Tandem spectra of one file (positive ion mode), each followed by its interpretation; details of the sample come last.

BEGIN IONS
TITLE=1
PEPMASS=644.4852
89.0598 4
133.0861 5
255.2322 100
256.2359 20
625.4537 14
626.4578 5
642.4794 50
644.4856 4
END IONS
Tentative composition C34H71KNO7+. Another ion of the same compound would help confirm this. Retention time: 6.9 min.
Peak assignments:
- 255.2322 = C16H31O2+

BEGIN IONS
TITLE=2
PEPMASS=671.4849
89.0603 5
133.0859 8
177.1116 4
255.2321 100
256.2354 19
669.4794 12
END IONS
Tentative composition C36H72KO8+. Retention time: 6.9 min.
Peak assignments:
- 255.2321 = C16H31O2+
Ranked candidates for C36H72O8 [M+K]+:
- CCCCCCCCCCCCCC(=O)OCCOCCOCCOCCOCCOCCOCCCCCCCCCC (in silico): 17%
- something else: 83%

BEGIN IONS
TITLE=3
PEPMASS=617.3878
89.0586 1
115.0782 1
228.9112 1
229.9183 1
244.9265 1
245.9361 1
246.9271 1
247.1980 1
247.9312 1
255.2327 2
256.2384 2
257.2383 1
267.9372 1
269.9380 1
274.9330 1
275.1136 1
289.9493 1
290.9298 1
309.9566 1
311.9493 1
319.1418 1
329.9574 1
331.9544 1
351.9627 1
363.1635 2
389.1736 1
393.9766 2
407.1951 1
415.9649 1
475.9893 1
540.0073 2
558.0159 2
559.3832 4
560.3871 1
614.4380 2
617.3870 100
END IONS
C30H58NaO11+; most likely C30H58O11 as [M+Na]+. No structure assigned. Retention time: 6.9 min.

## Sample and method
Source: Homo sapiens
Mass spectrometer: maXis
Study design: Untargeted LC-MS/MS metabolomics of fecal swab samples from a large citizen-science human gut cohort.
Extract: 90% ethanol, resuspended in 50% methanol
Material: feces
Data set: AmericanGut3K dataset
